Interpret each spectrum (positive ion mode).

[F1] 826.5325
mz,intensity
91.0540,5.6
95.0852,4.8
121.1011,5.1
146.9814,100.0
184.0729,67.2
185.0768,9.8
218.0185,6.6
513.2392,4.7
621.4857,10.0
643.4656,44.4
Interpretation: C46H78NNaO8P+; most likely C46H78NO8P as [M+Na]+. No structure assigned. Likely class: Glycerophospholipids. It comes off at 2791 s.
Assigned peaks: 91.0540: C7H7+ | 95.0852: C7H11+ | 121.1011: C9H13+ | 146.9814: C2H5NaO4P+ | 218.0185: C5H10NNaO5P+

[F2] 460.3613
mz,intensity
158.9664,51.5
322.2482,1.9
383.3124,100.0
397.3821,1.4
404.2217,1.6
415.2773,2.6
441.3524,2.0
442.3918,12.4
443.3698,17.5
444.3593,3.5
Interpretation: Ion formula probably C25H50NO6+. It comes off at 2253 s.

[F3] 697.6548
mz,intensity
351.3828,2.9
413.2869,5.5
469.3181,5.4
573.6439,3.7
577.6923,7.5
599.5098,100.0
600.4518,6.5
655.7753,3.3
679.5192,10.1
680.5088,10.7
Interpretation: Ion formula probably C44H86N2NaO2+. Another ion of the same compound would help confirm this. Much of the strong signal is not assigned to this ion. It comes off at 2221 s.

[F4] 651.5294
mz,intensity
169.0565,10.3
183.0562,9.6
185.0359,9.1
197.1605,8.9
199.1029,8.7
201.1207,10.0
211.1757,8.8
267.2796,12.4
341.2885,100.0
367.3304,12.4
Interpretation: Ion formula C43H71O4+; adduct and structure open. A better scan would help confirm this. Much of the strong signal is not assigned to this ion. It comes off at 3112 s.

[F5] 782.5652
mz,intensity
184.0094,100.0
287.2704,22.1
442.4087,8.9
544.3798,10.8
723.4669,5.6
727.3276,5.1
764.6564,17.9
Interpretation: Ion formula probably C44H81NO8P+. A better scan would help confirm this. It comes off at 3068 s.

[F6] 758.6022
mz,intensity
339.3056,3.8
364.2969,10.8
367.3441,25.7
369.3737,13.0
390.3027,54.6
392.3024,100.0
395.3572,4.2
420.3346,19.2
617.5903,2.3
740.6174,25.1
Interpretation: Ion formula probably C43H85NO7P+. It comes off at 3796 s.
Assigned peaks: 364.2969: C19H43NO3P+ | 369.3737: C24H49O2+

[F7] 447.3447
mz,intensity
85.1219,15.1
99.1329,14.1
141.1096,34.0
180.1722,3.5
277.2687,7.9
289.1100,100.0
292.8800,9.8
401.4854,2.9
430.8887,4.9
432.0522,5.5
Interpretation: Ion formula probably C28H47O4+. A better scan would help confirm this. Much of the strong signal is not assigned to this ion. It comes off at 3012 s.

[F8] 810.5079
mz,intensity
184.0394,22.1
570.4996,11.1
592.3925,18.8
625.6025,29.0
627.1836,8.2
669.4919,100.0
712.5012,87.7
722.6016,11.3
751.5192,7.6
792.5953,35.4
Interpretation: Ion formula probably C47H73NO8P+. A better scan would help confirm this. It comes off at 2692 s.

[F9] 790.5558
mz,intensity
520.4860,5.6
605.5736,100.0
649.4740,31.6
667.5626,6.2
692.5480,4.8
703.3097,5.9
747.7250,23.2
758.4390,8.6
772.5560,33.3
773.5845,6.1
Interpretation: Ion formula probably C42H81NO10P+. It comes off at 2164 s.
Assigned peaks: 520.4860: C30H67NO3P+ | 692.5480: C41H74NO7+ (loss of CH7O3P)

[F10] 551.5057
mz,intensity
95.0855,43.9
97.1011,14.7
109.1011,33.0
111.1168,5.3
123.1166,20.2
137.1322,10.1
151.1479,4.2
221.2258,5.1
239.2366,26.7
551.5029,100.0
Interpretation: Small ions: 151.1479 C11H19+, 137.1322 C10H17+, 123.1166 C9H15+, 111.1168 C8H15+, 109.1011 C8H13+, 97.1011 C7H13+, 95.0855 C7H11+. No confident formula. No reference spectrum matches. It comes off at 2934 s.

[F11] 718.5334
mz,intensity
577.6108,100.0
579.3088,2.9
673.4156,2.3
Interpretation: Ion formula probably C39H77NO8P+. Much of the strong signal is not assigned to this ion. It comes off at 3323 s.

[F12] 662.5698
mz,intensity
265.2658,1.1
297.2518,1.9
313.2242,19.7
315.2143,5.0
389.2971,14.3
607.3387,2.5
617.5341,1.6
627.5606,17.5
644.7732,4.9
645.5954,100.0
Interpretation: Ion formula probably C41H76NO5+. Much of the strong signal is not assigned to this ion. It comes off at 3649 s.

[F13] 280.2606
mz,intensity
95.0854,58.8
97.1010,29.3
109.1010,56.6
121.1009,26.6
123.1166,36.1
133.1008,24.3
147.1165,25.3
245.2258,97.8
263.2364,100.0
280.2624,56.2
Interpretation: Ion formula probably C18H34NO+. It comes off at 3250 s.
Assigned peaks: 95.0854: C7H11+ | 97.1010: C7H13+ | 109.1010: C8H13+ | 121.1009: C9H13+ | 123.1166: C9H15+ | 133.1008: C10H13+ | 147.1165: C11H15+ | 245.2258: C18H29+ (loss of H2O + NH3) | 263.2364: C18H31O+ (loss of NH3) | 280.2624: C18H34NO+ precursor

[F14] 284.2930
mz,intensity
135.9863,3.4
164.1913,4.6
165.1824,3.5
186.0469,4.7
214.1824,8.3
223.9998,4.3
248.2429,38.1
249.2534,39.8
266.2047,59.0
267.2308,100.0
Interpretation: Ion formula probably C18H38NO+. It comes off at 3702 s.

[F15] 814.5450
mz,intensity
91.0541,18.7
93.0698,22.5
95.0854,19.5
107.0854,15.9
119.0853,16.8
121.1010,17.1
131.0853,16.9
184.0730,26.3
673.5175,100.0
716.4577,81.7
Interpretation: Small ions: 131.0853 C10H11+, 121.1010 C9H13+, 119.0853 C9H11+, 107.0854 C8H11+, 95.0854 C7H11+, 93.0698 C7H9+, 91.0541 C7H7+. Often a marker: 91.0541 (benzyl or tropylium); isomers are possible. No confident formula. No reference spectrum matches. It comes off at 3042 s.

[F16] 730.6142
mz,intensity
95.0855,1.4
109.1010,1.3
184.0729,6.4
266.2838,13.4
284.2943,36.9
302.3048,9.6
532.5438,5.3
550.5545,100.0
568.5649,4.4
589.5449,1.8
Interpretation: Likely the lipid HexCer 36:0;O2 (C42H83NO8, [M+H]+). It comes off at 3399 s.
Assigned peaks: 266.2838: C18H36N+ | 284.2943: C18H38NO+ | 302.3048: C18H40NO2+ | 532.5438: C36H70NO+ | 550.5545: C36H72NO2+ | 568.5649: C36H74NO3+

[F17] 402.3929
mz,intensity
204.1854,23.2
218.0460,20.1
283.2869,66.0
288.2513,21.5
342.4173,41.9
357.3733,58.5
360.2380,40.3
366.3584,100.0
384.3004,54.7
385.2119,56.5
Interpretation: Ion formula probably C24H52NO3+. It comes off at 2400 s.

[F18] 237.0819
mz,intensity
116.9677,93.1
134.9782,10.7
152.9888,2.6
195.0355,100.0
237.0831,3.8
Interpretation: Likely calcium adduct ion: CaC8H21O3S+. It comes off at 2104 s.

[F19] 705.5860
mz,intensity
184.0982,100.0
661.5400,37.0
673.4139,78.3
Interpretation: Likely the lipid SM 34:0;O2 (C39H81N2O6P, [M+H]+). A better scan would help confirm this. It comes off at 3106 s.
Assigned peaks: 184.0982: C12H12N2+•

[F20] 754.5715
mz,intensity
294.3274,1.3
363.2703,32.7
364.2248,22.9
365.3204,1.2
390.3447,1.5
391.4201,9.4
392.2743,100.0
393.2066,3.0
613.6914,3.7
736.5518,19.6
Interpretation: Ion formula C43H81NO7P+; adduct and structure open. A better scan would help confirm this. It comes off at 3533 s.

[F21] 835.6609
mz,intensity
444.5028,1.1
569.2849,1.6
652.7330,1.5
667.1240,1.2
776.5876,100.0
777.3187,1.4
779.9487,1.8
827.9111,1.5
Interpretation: C47H93N2NaO6P+; most likely C47H93N2O6P as [M+Na]+. No structure assigned. Likely class: Sphingolipids. It comes off at 3607 s.
Assigned peaks: 776.5876: C44H84NNaO6P+ (loss of C3H9N)

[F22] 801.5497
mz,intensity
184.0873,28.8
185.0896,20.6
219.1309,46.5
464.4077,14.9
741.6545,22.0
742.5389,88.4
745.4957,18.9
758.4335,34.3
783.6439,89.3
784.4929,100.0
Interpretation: Ion formula probably C48H73N4O6+. A better scan would help confirm this. Much of the strong signal is not assigned to this ion. It comes off at 2681 s.

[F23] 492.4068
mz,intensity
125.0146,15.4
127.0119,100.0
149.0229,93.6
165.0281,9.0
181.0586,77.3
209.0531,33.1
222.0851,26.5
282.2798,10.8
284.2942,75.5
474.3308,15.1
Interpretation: No confident formula. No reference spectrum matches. It comes off at 2938 s.

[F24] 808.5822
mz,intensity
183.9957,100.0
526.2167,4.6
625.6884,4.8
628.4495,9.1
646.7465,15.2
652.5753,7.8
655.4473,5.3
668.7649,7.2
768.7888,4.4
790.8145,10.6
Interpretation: Ion formula probably C46H83NO8P+. It comes off at 3229 s.

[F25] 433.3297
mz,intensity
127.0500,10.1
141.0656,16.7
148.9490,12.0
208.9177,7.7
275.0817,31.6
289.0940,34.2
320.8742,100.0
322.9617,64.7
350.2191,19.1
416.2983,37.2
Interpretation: Small ions: 141.0656 C6H9N2O2+, 127.0500 C5H7N2O2+. No confident formula. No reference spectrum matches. It comes off at 2611 s.

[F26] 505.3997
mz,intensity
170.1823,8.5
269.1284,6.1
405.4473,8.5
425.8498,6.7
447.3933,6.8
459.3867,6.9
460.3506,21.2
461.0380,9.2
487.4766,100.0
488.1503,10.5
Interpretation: Ion formula probably C30H53N2O4+. A better scan would help confirm this. It comes off at 2673 s.

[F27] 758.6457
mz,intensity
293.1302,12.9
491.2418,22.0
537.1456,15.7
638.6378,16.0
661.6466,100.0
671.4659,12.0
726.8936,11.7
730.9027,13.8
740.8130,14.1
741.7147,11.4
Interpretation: Ion formula C44H88NO8+; adduct and structure open. A better scan would help confirm this. Much of the strong signal is not assigned to this ion. It comes off at 3563 s.

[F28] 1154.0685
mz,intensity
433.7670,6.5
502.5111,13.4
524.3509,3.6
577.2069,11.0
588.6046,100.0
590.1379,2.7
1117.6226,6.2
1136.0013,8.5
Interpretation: Ion formula probably C72H142N2NaO6+. Another ion of the same compound would help confirm this. Much of the strong signal is not assigned to this ion. It comes off at 3512 s.

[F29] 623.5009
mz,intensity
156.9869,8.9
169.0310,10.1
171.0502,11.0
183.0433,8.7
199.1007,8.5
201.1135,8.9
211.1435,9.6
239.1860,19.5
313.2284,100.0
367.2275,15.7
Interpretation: Ion formula C41H67O4+; adduct and structure open. A better scan would help confirm this. Much of the strong signal is not assigned to this ion. It comes off at 2624 s.

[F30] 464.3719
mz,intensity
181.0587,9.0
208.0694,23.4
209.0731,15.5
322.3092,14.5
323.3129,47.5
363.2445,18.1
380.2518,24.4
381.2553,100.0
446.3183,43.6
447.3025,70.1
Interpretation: Ion formula C28H50NO4+; adduct and structure open. A better scan would help confirm this. Much of the strong signal is not assigned to this ion. It comes off at 2170 s.

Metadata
Sample origin: Mus musculus
Acquired on: LTQ Orbitrap Velos
Preparation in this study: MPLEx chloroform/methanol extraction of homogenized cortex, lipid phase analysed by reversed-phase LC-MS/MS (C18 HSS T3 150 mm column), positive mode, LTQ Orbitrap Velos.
This injection: extract: MPLEx chloroform/methanol, lipid phase; material: brain cortex; treatment: wild-type West Nile virus; method: LC-MS/MS lipidomics, positive mode, C18 150 mm; strain: C57BL/6J; time: 2 days
Study: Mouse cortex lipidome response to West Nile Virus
Tags: omics, lipidomics, WNV
